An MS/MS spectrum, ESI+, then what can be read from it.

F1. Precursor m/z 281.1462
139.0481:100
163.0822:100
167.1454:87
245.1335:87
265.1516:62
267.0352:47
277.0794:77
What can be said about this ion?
Tentative composition C12H22N2NaO4+. RT 2.6 min.

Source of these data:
Species: Homo sapiens
Acquired on: maXis
Preparation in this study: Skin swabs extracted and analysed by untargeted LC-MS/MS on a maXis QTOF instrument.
Material: skin swab
Clinical group: psoriasis
Project: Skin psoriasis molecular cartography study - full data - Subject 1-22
